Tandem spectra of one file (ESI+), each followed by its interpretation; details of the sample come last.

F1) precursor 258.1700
70.0654 -> I=48 C4H8N+
74.0966 -> I=14 C4H12N+
81.0701 -> I=13 C6H9+
84.0809 -> I=14 C5H10N+
86.0965 -> I=21 C5H12N+
93.0699 -> I=12 C7H9+
95.0492 -> I=15 C6H7O+
97.0647 -> I=24 C6H9O+
99.0442 -> I=32 C5H7O2+
100.0757 -> I=100 C5H10NO+
101.0598 -> I=15 C5H9O2+
111.0806 -> I=12 C7H11O+
112.0758 -> I=31 C6H10NO+
116.0708 -> I=65 C5H10NO2+
116.1073 -> I=12 C6H14NO+
126.0552 -> I=17 C6H8NO2+
126.0917 -> I=15 C7H12NO+
133.0320 -> I=14
135.0807 -> I=13 C9H11O+
139.0754 -> I=40 C8H11O2+
140.0710 -> I=58 C7H10NO2+
143.1067 -> I=19 C8H15O2+
144.0656 -> I=22 C6H10NO3+
149.0600 -> I=10
159.0916 -> I=48
163.0756 -> I=17 C10H11O2+ (loss of C3H13NO2)
166.0861 -> I=11
167.0706 -> I=17
177.0917 -> I=11 C11H13O2+ (loss of C2H11NO2)
183.1020 -> I=12 C10H15O3+ (loss of C3H9NO)
186.0221 -> I=37
194.0813 -> I=11
195.1018 -> I=17 C11H15O3+ (loss of C2H9NO)
205.0862 -> I=18
223.0968 -> I=15
241.1072 -> I=20
Call: Likely formula C13H23NO4 ([M+H]+, ion C13H24NO4+). Likely class: Carboxylic acids and derivatives. Confidence 0.76. It comes off at 118 s.

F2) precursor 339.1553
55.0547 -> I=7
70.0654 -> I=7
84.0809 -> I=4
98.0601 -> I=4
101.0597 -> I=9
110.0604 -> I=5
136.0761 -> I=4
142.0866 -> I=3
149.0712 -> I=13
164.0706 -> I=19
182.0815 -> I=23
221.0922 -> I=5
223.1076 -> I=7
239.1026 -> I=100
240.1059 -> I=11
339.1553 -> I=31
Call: Formula candidates: C16H23N2O6+, score 0.66. The first would be C16H22N2O6 as [M+H]+. If C16H23N2O6+: assigned ions: 239.1026 C11H15N2O4+, 223.1076 C11H15N2O3+, 221.0922 C11H13N2O3+, 182.0815 C9H12NO3+, 164.0706 C9H10NO2+, 149.0712 C8H9N2O+, 110.0604 C6H8NO+, 101.0597 C5H9O2+, 70.0654 C4H8N+, 55.0547 C4H7+. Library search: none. It comes off at 119 s.

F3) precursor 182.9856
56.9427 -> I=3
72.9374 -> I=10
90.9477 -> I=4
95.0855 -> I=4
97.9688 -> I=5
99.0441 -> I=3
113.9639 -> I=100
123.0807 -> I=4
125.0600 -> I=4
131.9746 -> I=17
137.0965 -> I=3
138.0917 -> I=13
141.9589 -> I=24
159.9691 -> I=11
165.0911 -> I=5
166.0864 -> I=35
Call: Likely inorganic or metal-containing ion. Confidence 0.80. It comes off at 119 s.

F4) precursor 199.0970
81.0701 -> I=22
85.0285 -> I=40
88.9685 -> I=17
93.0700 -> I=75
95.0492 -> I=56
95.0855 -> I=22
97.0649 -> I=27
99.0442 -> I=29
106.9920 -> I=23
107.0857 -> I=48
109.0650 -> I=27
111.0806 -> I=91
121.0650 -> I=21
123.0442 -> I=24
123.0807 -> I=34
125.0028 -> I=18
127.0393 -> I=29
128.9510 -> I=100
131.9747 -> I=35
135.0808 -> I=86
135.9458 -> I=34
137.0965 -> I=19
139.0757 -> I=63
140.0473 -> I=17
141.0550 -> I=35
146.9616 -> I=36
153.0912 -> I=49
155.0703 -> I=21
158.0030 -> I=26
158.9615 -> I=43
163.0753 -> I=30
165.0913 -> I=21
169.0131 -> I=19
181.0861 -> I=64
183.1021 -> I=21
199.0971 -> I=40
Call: Mass differences fit H2O to 181.0861, CH2O2 to 153.0912, C2H4O2 to 139.0757, CH2O2 + H2O to 135.0808. By mass alone: 165.0913 C10H13O2+, 155.0703 C8H11O3+, 153.0912 C9H13O2+, 141.0550 C7H9O3+, 139.0757 C8H11O2+, 137.0965 C9H13O+, 135.0808 C9H11O+, 127.0393 C6H7O3+, 123.0807 C8H11O+, 123.0442 C7H7O2+, 121.0650 C8H9O+, 111.0806 C7H11O+, 109.0650 C7H9O+, 107.0857 C8H11+, 99.0442 C5H7O2+, 97.0649 C6H9O+, 95.0855 C7H11+, 95.0492 C6H7O+, 93.0700 C7H9+, 85.0285 C4H5O2+, 81.0701 C6H9+. No confident formula. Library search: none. It comes off at 120 s.

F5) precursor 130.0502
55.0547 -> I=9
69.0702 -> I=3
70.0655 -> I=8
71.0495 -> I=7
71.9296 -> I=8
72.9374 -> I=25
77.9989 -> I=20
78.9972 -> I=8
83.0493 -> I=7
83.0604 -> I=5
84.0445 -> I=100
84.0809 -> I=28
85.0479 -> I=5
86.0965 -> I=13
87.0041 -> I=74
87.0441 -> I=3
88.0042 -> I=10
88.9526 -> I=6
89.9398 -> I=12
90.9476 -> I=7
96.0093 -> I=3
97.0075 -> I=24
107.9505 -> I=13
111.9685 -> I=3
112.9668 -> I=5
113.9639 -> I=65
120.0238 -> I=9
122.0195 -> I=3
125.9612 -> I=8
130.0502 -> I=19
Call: Composition C5H8NO3+; not identified further. May be an in-source fragment. Some main peaks are unassigned, so the spectrum may be mixed. It comes off at 121 s.

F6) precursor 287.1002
70.0655 -> I=3 C4H8N+
72.0811 -> I=7 C4H10N+
84.0809 -> I=3 C5H10N+
85.0285 -> I=2 C4H5O2+
86.0965 -> I=11 C5H12N+
91.0543 -> I=8 C7H7+ benzyl/tropylium
97.0285 -> I=3 C5H5O2+
99.0440 -> I=2 C5H7O2+
100.0757 -> I=2 C5H10NO+
101.0598 -> I=3 C5H9O2+
109.0648 -> I=1
112.0758 -> I=1
116.0709 -> I=7 C5H10NO2+
123.0532 -> I=16 C4H8N2NaO+
125.0599 -> I=1
129.1025 -> I=33 C6H13N2O+
132.1023 -> I=6
143.1183 -> I=4
151.0481 -> I=7 C5H8N2NaO2+
152.0321 -> I=7 C5H7NNaO3+
157.0972 -> I=7 C7H13N2O2+
159.0417 -> I=2 C8H8NaO2+
169.0585 -> I=5 C5H10N2NaO3+
188.0711 -> I=3 C11H10NO2+ (loss of C2H6NNaO2)
208.0972 -> I=1
225.1236 -> I=1
241.0952 -> I=1
242.0788 -> I=3 C12H13NNaO3+ (loss of CH3NO)
264.8735 -> I=1
270.0737 -> I=23 C13H13NNaO4+ (loss of NH3)
271.0768 -> I=2
287.1003 -> I=100 precursor
Call: [M+Na]+ of C13H16N2O4, probably Phenylacetylglutamine, NC(=O)CCC(NC(=O)Cc1ccccc1)C(=O)O. Confidence 0.85. It comes off at 122 s.
Chance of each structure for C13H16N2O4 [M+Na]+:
  Phenylacetylglutamine, NC(=O)CCC(NC(=O)Cc1ccccc1)C(=O)O 0.85
  other 0.15

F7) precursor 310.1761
84.0445 -> I=10 C4H6NO+
91.0543 -> I=6 C7H7+
101.0598 -> I=3
101.0711 -> I=3
129.0661 -> I=15 C5H9N2O2+
130.0502 -> I=100 C5H8NO3+
131.0536 -> I=6
136.0761 -> I=16 C8H10NO+
146.0274 -> I=4
147.0767 -> I=11 C5H11N2O3+
247.1080 -> I=4 C13H15N2O3+ (loss of C2H9NO)
248.0919 -> I=7
265.1183 -> I=17 C13H17N2O4+ (loss of C2H7N)
Call: Ion formula probably C15H24N3O4+. Likely class: Carboxylic acids and derivatives. Confidence 0.89. It comes off at 123 s.

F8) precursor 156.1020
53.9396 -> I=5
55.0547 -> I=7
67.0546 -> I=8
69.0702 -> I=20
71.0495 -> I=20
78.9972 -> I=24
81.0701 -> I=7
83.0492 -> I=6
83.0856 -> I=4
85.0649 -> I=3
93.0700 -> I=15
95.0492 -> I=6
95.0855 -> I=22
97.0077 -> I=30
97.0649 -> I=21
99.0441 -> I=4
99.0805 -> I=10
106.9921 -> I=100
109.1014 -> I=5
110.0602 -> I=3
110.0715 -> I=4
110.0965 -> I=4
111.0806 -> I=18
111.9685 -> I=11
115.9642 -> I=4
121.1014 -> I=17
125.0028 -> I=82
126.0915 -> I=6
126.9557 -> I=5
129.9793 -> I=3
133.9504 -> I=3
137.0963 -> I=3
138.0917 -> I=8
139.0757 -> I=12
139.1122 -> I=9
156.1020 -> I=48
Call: Composition C8H14NO2+; not identified further. Some main peaks are unassigned, so the spectrum may be mixed. It comes off at 123 s.

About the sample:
Organism: Homo sapiens
MS platform: Q Exactive
Study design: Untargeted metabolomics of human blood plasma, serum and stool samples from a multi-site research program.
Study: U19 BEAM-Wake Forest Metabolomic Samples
